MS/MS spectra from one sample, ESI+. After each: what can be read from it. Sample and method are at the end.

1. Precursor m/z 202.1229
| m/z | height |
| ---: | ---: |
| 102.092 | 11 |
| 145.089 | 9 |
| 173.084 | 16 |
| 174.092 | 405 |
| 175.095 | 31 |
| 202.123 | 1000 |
[M+H]+ of C13H15NO; best candidate, uncertain: 6-ethoxy-2,4-dimethylquinoline, CCOc1ccc2nc(C)cc(C)c2c1. Likely class: Quinolines and derivatives. Confidence 0.67. RT 9.6 min.
Structure candidates for C13H15NO [M+H]+, most likely first: 6-ethoxy-2,4-dimethylquinoline, CCOc1ccc2nc(C)cc(C)c2c1 (67%); not listed (33%)
Peaks: 174.092 C11H12NO+; 202.123 C13H16NO+ precursor

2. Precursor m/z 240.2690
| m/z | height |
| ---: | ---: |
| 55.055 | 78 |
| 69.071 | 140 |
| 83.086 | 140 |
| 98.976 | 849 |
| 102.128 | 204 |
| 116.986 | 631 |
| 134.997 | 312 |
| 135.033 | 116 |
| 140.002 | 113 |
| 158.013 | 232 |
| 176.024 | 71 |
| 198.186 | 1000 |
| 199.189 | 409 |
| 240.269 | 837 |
Composition C16H34N+; not identified further. A better scan would help confirm this. Some main peaks are unassigned, so the spectrum may be mixed. RT 9.6 min.

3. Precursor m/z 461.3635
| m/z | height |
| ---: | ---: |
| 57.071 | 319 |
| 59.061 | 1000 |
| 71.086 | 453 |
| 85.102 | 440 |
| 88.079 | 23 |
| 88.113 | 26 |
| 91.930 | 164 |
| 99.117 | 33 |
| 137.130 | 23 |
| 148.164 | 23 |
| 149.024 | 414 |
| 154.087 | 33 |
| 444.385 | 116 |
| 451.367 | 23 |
Composition C29H49O4+; not identified further. A better scan would help confirm this. Confidence 0.94. RT 9.7 min.
Peaks: 57.071 C4H9+; 71.086 C5H11+; 85.102 C6H13+; 149.024 C8H5O3+

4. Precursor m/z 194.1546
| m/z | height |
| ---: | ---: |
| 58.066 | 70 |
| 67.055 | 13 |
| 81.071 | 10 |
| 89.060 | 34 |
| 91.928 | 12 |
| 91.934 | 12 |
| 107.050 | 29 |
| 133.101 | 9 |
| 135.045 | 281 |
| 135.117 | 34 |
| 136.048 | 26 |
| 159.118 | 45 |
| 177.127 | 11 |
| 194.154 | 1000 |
Likely formula C12H19NO ([M+H]+, ion C12H20NO+). RT 9.7 min.

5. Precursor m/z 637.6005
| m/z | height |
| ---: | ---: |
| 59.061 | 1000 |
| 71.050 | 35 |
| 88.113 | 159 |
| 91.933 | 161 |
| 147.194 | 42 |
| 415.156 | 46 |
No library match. Ranked ion formulas (unconfirmed): C43H77N2O+ (66% of fragment height). Fragments with one fitting formula: 88.113 C5H14N+, 59.061 C2H7N2+. RT 9.7 min.

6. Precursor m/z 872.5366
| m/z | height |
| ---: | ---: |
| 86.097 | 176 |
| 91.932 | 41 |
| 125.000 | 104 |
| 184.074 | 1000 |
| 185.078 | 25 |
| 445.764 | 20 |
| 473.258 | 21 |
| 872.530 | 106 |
Tentative composition C47H80NNaO10P+. This ion alone may not settle the call. Confidence 0.79. RT 9.7 min.
Peaks: 86.097 C5H12N+

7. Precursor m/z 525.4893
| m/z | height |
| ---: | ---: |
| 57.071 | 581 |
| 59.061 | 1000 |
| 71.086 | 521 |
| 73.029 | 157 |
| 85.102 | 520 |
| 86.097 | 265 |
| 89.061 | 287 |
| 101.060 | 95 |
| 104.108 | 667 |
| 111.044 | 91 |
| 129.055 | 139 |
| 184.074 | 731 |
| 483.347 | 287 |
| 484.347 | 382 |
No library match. No confident formula. Fragments with one fitting formula: 104.108 C5H14NO+, 89.061 C4H9O2+, 86.097 C5H12N+, 85.102 C6H13+, 73.029 C3H5O2+, 71.086 C5H11+, 59.061 C2H7N2+, 57.071 C4H9+. Commonly read as 104.108 (choline), 89.061 (polyethylene glycol unit), though other structures fit. RT 9.7 min.

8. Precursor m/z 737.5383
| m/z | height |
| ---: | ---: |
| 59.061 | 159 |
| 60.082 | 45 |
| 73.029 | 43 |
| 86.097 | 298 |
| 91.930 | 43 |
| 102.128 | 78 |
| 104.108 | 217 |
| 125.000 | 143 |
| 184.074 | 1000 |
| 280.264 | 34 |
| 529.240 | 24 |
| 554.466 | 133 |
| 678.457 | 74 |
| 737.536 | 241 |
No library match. No confident formula. Fragments with one fitting formula: 104.108 C5H14NO+, 102.128 C6H16N+, 86.097 C5H12N+, 59.061 C2H7N2+. Commonly read as 104.108 (choline), though other structures fit. RT 9.8 min.

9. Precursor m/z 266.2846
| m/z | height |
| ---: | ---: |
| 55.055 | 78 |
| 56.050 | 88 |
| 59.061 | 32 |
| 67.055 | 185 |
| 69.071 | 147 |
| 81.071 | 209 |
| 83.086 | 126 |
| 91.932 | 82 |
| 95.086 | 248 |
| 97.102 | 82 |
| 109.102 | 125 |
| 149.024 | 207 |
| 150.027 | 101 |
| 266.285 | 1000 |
Likely formula C18H35N ([M+H]+, ion C18H36N+). Confidence 0.71. RT 9.8 min.
Structure candidates for C18H35N [M+H]+, most likely first: octadeca-9,12-dien-1-amine, CCCCCC=CCC=CCCCCCCCCN (17%); not listed (83%)
Peaks: 55.055 C4H7+; 56.050 C3H6N+; 67.055 C5H7+; 69.071 C5H9+; 81.071 C6H9+; 83.086 C6H11+; 95.086 C7H11+; 97.102 C7H13+; 109.102 C8H13+; 266.285 C18H36N+ precursor

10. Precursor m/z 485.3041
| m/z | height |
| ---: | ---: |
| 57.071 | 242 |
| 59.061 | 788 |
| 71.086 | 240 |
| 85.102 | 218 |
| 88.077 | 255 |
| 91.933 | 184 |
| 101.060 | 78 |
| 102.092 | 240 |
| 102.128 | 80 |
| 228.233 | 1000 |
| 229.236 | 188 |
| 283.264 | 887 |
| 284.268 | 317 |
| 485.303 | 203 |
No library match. Ranked ion formulas (unconfirmed): C25H45N2O5S+ (79% of fragment height). Fragments with one fitting formula: 102.128 C6H16N+, 88.077 C4H10NO+, 85.102 C6H13+, 71.086 C5H11+, 59.061 C2H7N2+, 57.071 C4H9+. RT 9.8 min.

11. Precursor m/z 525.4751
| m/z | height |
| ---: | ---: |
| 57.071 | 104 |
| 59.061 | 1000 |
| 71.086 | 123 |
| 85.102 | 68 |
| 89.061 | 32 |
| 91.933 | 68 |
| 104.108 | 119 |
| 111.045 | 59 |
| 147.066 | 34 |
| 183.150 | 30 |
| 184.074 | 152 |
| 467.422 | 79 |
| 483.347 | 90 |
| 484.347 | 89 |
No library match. Ranked ion formulas (unconfirmed): C30H61N4O3+ (85% of fragment height). Fragments with one fitting formula: 104.108 C5H14NO+, 85.102 C6H13+, 71.086 C5H11+, 59.061 C2H7N2+, 57.071 C4H9+. RT 9.8 min.

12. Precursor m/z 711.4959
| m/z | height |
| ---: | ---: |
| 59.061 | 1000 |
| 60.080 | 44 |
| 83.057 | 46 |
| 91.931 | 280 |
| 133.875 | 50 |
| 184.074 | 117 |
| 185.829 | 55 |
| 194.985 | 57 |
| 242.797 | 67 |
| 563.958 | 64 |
Tentative composition C40H72O8P+. This ion alone may not settle the call. Some main peaks are unassigned, so the spectrum may be mixed. RT 9.8 min.

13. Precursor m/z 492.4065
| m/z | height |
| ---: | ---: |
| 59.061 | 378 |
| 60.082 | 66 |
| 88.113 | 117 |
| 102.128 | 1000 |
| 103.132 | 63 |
Tentative composition C30H54NO4+. Confidence 0.65. RT 9.8 min.
Peaks: 60.082 C3H10N+; 88.113 C5H14N+; 102.128 C6H16N+

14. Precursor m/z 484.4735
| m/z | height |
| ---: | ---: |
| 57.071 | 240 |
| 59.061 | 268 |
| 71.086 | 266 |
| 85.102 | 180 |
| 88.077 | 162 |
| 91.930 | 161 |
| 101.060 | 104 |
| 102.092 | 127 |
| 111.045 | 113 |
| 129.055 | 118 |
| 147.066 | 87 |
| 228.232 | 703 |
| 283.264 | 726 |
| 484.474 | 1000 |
Tentative composition C30H62NO3+. Confidence 0.66. RT 9.8 min.
Peaks: 57.071 C4H9+; 71.086 C5H11+; 85.102 C6H13+; 101.060 C5H9O2+; 111.045 C6H7O2+; 129.055 C6H9O3+; 228.232 C14H30NO+; 283.264 C18H35O2+; 484.474 C30H62NO3+ precursor

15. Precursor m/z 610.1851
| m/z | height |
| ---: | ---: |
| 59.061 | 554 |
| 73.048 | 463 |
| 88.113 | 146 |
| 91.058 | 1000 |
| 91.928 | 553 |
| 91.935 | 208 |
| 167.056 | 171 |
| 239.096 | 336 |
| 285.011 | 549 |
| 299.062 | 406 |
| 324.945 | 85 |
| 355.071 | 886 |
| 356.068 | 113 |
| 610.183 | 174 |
Reads as siloxane background ion. Confidence 0.95. RT 9.8 min.

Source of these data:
Sample origin: Homo sapiens
Mass spectrometer: Q-Exactive
Preparation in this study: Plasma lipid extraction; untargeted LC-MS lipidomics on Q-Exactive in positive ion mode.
Material: plasma
Clinical group: normal control
Method: positive mode LC-MS, Q-Exactive
Project: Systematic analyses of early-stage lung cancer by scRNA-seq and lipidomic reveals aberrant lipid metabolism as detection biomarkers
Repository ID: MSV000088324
